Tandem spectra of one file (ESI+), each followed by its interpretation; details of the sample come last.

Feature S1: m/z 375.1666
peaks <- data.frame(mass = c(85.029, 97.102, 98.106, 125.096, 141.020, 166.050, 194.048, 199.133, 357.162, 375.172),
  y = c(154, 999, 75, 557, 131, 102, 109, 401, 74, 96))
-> By mass alone: 97.102 C7H13+, 85.029 C4H5O2+. RT 3.0 min.

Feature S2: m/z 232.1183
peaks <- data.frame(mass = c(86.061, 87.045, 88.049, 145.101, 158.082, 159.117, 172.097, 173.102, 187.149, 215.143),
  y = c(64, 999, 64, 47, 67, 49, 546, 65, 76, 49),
  ion = c("C4H8NO+", "C4H7O2+", NA, NA, "C7H12NO3+ (loss of C3H6O2)", NA, "C8H14NO3+ (loss of C2H4O2)", NA, NA, NA))
-> C10H18NO5+; most likely C10H17NO5 as [M+H]+. No structure assigned. Class: Carboxylic acids and derivatives. A better scan would help confirm this. (p = 0.85). RT 3.0 min.
Candidates for C10H17NO5 [M+H]+, with the chance of each: 2-[acetyl(2-acetyloxyethyl)amino]ethyl acetate, CC(=O)OCCN(CCOC(C)=O)C(C)=O (14%) | not listed (86%)

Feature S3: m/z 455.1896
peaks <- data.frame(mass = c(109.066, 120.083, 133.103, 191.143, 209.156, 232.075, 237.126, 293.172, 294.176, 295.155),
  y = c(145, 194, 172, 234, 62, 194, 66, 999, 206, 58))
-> No confident match or formula. RT 3.0 min.

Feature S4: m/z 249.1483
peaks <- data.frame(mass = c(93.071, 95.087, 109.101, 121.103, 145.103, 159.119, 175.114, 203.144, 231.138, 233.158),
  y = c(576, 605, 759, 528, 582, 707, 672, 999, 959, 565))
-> Losses from the precursor: H2O to 231.138, CH2O2 to 203.144. By mass alone: 109.101 C8H13+. RT 3.0 min.

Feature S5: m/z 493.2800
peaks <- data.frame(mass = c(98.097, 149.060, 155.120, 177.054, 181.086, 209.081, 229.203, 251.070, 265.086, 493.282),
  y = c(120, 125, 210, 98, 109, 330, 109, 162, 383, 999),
  ion = c("C6H12N+", "C9H9O2+", NA, "C10H9O3+", "C10H13O3+", "C11H13O4+", "C11H25N4O+", "C14H9N3O2+•", NA, "C28H37N4O4+ precursor"))
-> [M+H]+ of C28H36N4O4; a weak lead is O=C1C2c3cc(ccc3OC2c2ccc(O)cc2)C2CC(O)=NCCCN1CCCCNCCCN2 or something close to it. A better scan would help confirm this. (p = 0.50). RT 3.0 min.
Candidates for C28H36N4O4 [M+H]+, with the chance of each: O=C1C2c3cc(ccc3OC2c2ccc(O)cc2)C2CC(O)=NCCCN1CCCCNCCCN2 (28%) | O=C1CC2NCCCNCCCCN(CCCN1)C(=O)C=Cc1ccc(O)c(c1)Oc1ccc2cc1 (8%) | O=C1CC2NCCCNCCCCN(CCCN1)C(=O)C1c3c(cccc32)OC1c1ccc(O)cc1 (4%) | not listed (60%)

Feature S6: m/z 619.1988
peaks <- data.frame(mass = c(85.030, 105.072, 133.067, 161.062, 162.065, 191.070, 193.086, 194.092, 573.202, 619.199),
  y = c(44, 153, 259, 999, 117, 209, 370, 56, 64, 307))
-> Ion formula C28H36NaO14+; adduct and structure open. This ion alone may not settle the call. Much of the strong signal is not assigned to this ion. RT 3.0 min.

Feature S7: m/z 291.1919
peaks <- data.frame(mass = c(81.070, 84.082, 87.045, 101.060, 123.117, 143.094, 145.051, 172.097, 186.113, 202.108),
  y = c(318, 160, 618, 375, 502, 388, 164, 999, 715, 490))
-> By mass alone: 145.051 C7H5N4+, 123.117 C9H15+, 101.060 C5H9O2+, 87.045 C4H7O2+, 81.070 C6H9+. Ranked ion formulas (unconfirmed): C13H27N2O5+ (score 0.11, explains 63%). RT 3.0 min.

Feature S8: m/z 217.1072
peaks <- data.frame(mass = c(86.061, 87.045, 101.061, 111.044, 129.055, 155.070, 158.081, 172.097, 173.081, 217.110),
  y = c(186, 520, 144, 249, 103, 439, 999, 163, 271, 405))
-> Tentative composition C10H17O5+. May be an in-source fragment. RT 3.1 min.

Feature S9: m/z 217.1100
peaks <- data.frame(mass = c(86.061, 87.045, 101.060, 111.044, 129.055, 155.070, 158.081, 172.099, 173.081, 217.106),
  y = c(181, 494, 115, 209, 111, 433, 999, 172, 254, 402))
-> By mass alone: 86.061 C4H8NO+. RT 3.2 min.

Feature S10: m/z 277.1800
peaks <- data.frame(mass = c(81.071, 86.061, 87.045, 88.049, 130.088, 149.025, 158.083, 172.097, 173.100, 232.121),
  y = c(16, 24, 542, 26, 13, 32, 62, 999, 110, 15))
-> Ion formula C17H25O3+; adduct and structure open. May be an in-source fragment. Much of the strong signal is not assigned to this ion. RT 3.2 min.

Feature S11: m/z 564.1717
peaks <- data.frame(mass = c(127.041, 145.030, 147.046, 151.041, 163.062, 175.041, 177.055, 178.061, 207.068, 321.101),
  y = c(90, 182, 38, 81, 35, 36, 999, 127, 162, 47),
  ion = c(NA, NA, NA, NA, NA, NA, "C10H9O3+", NA, "C14H9NO+•", NA))
-> C26H30NO13+; most likely C26H29NO13 as [M+H]+. No structure assigned. A better scan would help confirm this. (p = 0.82). RT 3.2 min.

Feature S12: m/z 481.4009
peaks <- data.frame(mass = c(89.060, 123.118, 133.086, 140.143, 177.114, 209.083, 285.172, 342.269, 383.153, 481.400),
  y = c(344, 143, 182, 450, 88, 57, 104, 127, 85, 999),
  ion = c(NA, NA, NA, "C9H18N+", NA, NA, NA, NA, NA, "C28H53N2O4+ precursor"))
-> Tentatively Bis(2,2,6,6-tetramethyl-4-piperidyl)sebacate, CC1(C)CC(OC(=O)CCCCCCCCC(=O)OC2CC(C)(C)NC(C)(C)C2)CC(C)(C)N1 (C28H52N2O4, [M+H]+). Class: Fatty Acyls. A better scan would help confirm this. (p = 0.67). RT 3.2 min.
Candidates for C28H52N2O4 [M+H]+, with the chance of each: Bis(2,2,6,6-tetramethyl-4-piperidyl)sebacate, CC1(C)CC(OC(=O)CCCCCCCCC(=O)OC2CC(C)(C)NC(C)(C)C2)CC(C)(C)N1 (67%) | not listed (33%)

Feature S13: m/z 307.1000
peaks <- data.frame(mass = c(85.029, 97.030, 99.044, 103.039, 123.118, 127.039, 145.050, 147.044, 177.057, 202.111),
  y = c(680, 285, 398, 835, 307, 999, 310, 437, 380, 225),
  ion = c("C4H5O2+", NA, "C5H7O2+", "C4H7O3+", NA, "C6H7O3+", "C6H9O4+", NA, NA, NA))
-> Tentative composition C7H19N2O11+. May be an in-source fragment. (p = 0.70). RT 3.2 min.

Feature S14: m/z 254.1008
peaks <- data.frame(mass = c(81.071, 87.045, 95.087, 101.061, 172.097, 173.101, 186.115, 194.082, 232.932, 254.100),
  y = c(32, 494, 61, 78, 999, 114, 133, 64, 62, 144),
  ion = c(NA, "C4H7O2+", NA, NA, "C8H14NO3+ (loss of C2H3NaO2)", NA, NA, "C10H12NO3+ (loss of H5NaO2)", NA, "C10H17NNaO5+ precursor"))
-> C10H17NNaO5+; most likely C10H17NO5 as [M+Na]+. No structure assigned. Class: Carboxylic acids and derivatives. This ion alone may not settle the call. (p = 0.87). RT 3.2 min.

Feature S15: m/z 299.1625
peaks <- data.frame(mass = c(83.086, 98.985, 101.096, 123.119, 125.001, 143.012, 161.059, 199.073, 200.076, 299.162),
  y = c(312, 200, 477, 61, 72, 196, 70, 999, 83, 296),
  ion = c("C6H11+", "H4O4P+", "C6H13O+ from *CCOCCCC", NA, NA, NA, NA, "C6H16O5P+ from *OP(=O)(O)OCCOCCCC", NA, "C12H28O6P+ precursor"))
-> Likely Bis(2-butoxyethyl) hydrogen phosphate, CCCCOCCOP(=O)(O)OCCOCCCC (C12H27O6P, [M+H]+). Class: Organic phosphoric acids and derivatives. (p = 0.77). RT 3.3 min.
Candidates for C12H27O6P [M+H]+, with the chance of each: Bis(2-butoxyethyl) hydrogen phosphate, CCCCOCCOP(=O)(O)OCCOCCCC (77%) | not listed (23%)

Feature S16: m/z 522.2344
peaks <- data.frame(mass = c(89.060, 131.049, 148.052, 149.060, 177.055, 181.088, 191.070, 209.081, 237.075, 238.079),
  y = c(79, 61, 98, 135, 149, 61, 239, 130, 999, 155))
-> By mass alone: 89.060 C4H9O2+. RT 3.3 min.

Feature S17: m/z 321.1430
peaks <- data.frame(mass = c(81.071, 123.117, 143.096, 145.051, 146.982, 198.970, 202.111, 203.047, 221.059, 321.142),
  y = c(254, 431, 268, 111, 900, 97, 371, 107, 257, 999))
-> By mass alone: 123.117 C9H15+. RT 3.3 min.

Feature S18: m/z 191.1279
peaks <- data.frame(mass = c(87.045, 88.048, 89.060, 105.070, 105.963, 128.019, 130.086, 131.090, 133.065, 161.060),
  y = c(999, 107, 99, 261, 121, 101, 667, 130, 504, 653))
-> C9H19O4+; most likely C9H18O4 as [M+H]+. No structure assigned. Much of the strong signal is not assigned to this ion. RT 3.3 min.

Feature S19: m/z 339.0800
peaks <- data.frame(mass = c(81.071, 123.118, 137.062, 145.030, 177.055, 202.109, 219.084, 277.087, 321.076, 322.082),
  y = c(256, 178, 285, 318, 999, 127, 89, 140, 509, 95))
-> Unassigned. RT 3.3 min.

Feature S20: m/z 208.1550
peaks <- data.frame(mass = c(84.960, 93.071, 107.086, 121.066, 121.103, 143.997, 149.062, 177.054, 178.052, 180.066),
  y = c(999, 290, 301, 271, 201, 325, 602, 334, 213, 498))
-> Unassigned. RT 3.4 min.

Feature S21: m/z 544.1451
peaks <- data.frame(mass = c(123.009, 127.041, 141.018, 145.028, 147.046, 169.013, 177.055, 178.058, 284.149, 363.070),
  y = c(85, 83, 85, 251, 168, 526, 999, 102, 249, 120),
  ion = c(NA, NA, "C6H5O4+", "C9H5O2+", NA, "C7H5O5+", "C10H9O3+", NA, NA, NA))
-> C26H26NO12+; most likely C26H22O12 as [M+NH4]+. No structure assigned. (p = 0.70). RT 3.4 min.

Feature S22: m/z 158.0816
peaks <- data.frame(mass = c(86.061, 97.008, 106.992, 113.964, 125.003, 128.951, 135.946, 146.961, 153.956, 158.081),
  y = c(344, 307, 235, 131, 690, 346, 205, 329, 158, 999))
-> Ion formula C7H12NO3+; adduct and structure open. This ion alone may not settle the call. Much of the strong signal is not assigned to this ion. RT 3.4 min.

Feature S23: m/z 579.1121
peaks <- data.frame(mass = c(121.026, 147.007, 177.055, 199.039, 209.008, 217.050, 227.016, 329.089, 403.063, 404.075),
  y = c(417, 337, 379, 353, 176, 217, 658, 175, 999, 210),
  ion = c("C5H6NaO2+", NA, "C10H9O3+", "C12H7O3+", "C9H5O6+", "C12H9O4+", "C7H8NaO7+", "C14H17O9+", NA, NA))
-> Tentative composition C27H24NaO13+. (p = 0.51). RT 3.4 min.

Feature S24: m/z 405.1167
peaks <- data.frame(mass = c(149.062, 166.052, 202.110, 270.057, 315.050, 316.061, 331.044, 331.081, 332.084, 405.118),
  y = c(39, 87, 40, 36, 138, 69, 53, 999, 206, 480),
  ion = c(NA, NA, NA, NA, "C16H11O7+ (loss of C4H10O2)", NA, NA, "C17H15O7+ (loss of C3H6O2)", NA, "C20H21O9+ precursor"))
-> Tentative composition C20H21O9+. (p = 0.64). RT 3.4 min.

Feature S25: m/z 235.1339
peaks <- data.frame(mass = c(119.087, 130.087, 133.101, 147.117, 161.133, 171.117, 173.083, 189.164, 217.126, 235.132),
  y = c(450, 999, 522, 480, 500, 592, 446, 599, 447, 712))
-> By mass alone: 171.117 C13H15+, 161.133 C12H17+, 147.117 C11H15+, 133.101 C10H13+. RT 3.4 min.

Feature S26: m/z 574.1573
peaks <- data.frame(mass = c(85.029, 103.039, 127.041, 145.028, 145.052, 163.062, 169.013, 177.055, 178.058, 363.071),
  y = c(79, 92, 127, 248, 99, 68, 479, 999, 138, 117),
  ion = c("C4H5O2+", "C4H7O3+", NA, "C9H5O2+", NA, NA, "C7H5O5+", "C10H9O3+", NA, "C17H15O9+"))
-> Tentative composition C27H28NO13+. (p = 0.66). RT 3.5 min.

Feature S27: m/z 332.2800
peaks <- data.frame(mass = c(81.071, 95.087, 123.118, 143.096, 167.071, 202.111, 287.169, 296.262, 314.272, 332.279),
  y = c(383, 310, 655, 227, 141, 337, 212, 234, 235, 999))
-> Ion formula C18H38NO4+; adduct and structure open. A better scan would help confirm this. RT 3.5 min.

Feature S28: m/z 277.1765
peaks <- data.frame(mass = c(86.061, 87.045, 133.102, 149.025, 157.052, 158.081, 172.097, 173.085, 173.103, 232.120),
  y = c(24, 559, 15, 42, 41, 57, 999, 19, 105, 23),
  ion = c(NA, "C4H7O2+", NA, NA, NA, "C7H12NO3+", "C8H14NO3+", NA, NA, NA))
-> Tentative composition C12H25N2O5+. (p = 0.90). RT 3.5 min.

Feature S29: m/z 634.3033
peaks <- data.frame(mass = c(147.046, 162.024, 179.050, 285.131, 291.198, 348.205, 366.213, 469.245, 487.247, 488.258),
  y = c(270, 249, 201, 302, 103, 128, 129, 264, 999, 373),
  ion = c(NA, NA, NA, NA, NA, "C19H28N2O4+•", "C16H32NO8+", "C24H37O9+", "C26H35N2O7+", "C26H38N3O4S+"))
-> Tentative composition C28H48N3O11S+. A better scan would help confirm this. (p = 0.70). RT 3.5 min.

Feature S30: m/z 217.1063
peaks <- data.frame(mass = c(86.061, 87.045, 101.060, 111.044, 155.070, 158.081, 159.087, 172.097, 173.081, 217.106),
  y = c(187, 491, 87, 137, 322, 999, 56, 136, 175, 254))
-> Tentative composition C9H14N4NaO+. The call may need more than this one scan. RT 3.5 min.

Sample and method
Organism or sample type: Zea mays
MS platform: Q-Exactive
Study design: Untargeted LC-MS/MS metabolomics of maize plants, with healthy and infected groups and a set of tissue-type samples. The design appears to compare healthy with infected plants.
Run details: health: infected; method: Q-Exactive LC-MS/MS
Project: 3D-Maize I
Tags: Maize, Metabolomics, LC-MS/MS
